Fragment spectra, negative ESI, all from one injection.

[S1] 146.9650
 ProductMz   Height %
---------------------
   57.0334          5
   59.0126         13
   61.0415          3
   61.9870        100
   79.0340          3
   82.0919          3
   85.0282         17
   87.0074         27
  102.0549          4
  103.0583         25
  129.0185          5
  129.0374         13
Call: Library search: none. No confident formula. The spectrum may be mixed. RT = 526 s Energy setting: 30.

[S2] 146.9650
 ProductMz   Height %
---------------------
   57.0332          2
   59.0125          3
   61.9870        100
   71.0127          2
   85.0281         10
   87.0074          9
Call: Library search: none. No confident formula. RT = 534 s Energy setting: 30.

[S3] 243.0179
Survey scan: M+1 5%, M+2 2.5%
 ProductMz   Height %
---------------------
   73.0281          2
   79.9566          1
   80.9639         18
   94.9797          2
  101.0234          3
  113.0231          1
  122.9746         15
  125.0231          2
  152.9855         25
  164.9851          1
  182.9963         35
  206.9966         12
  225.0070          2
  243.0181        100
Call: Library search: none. Formula candidates: C6H11O8S- (score 0.79, explains 87%); C7H7N4O4S- (score 0.10, explains 100%). The first would be C6H12O8S as [M-H]-. Precursor loses C2H4O2 to 182.9963, C6H10O5 to 80.9639. Small ions: 101.0234 C4H5O3-, 73.0281 C3H5O2-. RT = 533 s Energy setting: 30.

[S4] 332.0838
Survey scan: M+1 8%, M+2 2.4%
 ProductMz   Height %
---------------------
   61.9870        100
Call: The ion is C9H18NO12-. A better scan would help confirm this. Estimated probability 0.95. RT = 531 s Energy setting: 30.

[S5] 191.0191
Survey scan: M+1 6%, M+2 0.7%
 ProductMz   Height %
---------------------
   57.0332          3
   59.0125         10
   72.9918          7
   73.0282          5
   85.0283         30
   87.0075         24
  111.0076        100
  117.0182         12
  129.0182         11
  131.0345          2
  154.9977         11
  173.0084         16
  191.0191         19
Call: [M-H]- of C6H8O7; probably Citric acid, O=C(O)CC(O)(CC(=O)O)C(=O)O or a near isomer. Estimated probability 0.81. RT = 537 s Energy setting: 30.
Ranked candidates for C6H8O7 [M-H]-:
- Citric acid, O=C(O)CC(O)(CC(=O)O)C(=O)O: 0.46
- not listed: 0.54

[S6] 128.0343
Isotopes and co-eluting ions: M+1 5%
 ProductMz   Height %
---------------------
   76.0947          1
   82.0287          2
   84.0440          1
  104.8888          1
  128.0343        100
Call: The ion is C5H6NO3-. A better scan would help confirm this. Estimated probability 0.92. RT = 526 s Energy setting: 30.

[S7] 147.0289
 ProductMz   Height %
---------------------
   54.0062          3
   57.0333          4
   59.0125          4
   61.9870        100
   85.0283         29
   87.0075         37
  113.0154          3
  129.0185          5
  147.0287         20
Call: The ion is C5H7O5-. Some main peaks are unassigned, so the spectrum may be mixed. The spectrum may be mixed. RT = 536 s Energy setting: 30.

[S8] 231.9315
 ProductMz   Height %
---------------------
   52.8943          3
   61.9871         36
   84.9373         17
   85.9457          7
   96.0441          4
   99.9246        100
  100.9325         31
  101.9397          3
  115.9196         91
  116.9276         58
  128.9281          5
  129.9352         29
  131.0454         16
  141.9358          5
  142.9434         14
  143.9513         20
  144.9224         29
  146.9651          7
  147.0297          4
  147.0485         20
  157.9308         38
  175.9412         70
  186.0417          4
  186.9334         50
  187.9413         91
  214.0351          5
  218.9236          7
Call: Likely inorganic or metal-containing ion. Estimated probability 0.80. RT = 527 s Energy setting: 30.

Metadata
Organism: Arabidopsis thaliana
Mass spectrometer: Thermo Q Exactive HF hybrid Orbitrap
Preparation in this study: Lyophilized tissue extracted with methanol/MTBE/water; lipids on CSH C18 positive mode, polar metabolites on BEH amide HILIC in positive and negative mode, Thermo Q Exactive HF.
Material: plant tissue
Method: HILIC amide, negative mode
Title: Arabidopsis Nit1 knockout metabolomics
Repository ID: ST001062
